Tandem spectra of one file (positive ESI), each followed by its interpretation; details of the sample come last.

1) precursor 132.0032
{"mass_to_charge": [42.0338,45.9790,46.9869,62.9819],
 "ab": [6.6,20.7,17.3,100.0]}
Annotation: Likely inorganic or metal-containing ion. Retention time: 403 s.

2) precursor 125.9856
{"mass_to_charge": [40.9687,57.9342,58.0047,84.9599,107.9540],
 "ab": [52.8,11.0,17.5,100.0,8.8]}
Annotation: Likely inorganic or metal-containing ion. This scan alone may not settle the call. Retention time: 403 s.

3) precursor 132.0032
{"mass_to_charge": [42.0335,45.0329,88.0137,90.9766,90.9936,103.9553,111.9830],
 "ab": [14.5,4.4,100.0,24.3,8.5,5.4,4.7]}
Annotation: Likely salt cluster ion: C3H4NO2Na2+. This scan alone may not settle the call. Retention time: 400 s.

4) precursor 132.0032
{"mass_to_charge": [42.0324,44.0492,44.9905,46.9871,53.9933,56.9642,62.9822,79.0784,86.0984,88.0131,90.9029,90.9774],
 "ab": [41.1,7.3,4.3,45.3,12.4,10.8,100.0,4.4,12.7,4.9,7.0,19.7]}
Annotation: Likely inorganic or metal-containing ion. Retention time: 400 s.

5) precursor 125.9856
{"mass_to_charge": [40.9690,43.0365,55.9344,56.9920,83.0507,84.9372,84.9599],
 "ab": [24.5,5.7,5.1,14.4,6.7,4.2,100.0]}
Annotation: Likely inorganic or metal-containing ion. Retention time: 397 s.

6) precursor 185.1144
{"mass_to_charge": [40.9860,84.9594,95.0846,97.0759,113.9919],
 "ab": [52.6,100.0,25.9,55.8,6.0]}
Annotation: Likely inorganic or metal-containing ion. This scan alone may not settle the call. Retention time: 402 s.

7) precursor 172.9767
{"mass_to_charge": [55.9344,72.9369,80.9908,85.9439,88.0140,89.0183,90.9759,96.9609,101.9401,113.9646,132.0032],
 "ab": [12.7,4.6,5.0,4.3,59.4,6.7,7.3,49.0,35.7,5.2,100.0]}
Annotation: Likely inorganic or metal-containing ion. Retention time: 402 s.

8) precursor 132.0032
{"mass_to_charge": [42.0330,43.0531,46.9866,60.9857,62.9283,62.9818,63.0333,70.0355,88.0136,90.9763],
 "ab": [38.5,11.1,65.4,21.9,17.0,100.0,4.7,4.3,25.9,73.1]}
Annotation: Likely inorganic or metal-containing ion. Retention time: 401 s.

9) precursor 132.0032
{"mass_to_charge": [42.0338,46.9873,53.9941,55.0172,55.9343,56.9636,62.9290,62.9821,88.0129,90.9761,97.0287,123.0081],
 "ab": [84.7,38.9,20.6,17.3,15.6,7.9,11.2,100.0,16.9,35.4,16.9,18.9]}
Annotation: Likely inorganic or metal-containing ion. Retention time: 403 s.

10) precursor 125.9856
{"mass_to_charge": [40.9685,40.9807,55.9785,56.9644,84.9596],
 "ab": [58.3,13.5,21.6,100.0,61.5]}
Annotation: Likely calcium adduct ion: CaC3H4NO2+. Retention time: 401 s.

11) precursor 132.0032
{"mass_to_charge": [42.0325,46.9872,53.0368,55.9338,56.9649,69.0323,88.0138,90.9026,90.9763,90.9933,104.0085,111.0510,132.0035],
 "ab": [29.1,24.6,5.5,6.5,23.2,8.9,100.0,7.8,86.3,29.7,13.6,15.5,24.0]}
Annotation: Likely inorganic or metal-containing ion. This scan alone may not settle the call. Retention time: 401 s.

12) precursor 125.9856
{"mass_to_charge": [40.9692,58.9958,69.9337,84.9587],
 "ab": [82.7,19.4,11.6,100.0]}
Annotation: Likely inorganic or metal-containing ion. Retention time: 399 s.

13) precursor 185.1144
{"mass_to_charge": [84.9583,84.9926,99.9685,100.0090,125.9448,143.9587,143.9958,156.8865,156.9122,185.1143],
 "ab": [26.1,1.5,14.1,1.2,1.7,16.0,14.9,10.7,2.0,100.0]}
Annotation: Likely inorganic or metal-containing ion. This scan alone may not settle the call. Retention time: 399 s.

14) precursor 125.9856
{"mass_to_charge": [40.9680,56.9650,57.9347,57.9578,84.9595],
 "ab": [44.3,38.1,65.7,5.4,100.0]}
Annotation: Likely inorganic or metal-containing ion. This scan alone may not settle the call. Retention time: 399 s.

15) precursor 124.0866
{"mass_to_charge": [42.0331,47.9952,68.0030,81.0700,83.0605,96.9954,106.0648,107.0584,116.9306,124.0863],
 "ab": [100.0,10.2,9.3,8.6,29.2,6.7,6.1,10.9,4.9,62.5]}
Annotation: Ion C6H10N3+, likely [M+H]+ of C6H9N3; structure open. This scan alone may not settle the call. Retention time: 398 s.
Possible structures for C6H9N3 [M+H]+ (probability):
- 0.31 2,4,6-trimethyl-1,3,5-triazine, Cc1nc(C)nc(C)n1
- 0.69 none of these
Fragment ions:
- 42.0331 C2H4N+
- 83.0605 C4H7N2+
- 124.0863 C6H10N3+ (precursor)

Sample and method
Sample origin: Aspergillus section Flavi
Instrument: Agilent Quadrupole Time-of-Flight LC/MS
Extract: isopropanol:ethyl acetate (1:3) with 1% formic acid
Material: agar culture plugs
Medium: Czapek yeast agar (CYA)
Time: 7 days
Study: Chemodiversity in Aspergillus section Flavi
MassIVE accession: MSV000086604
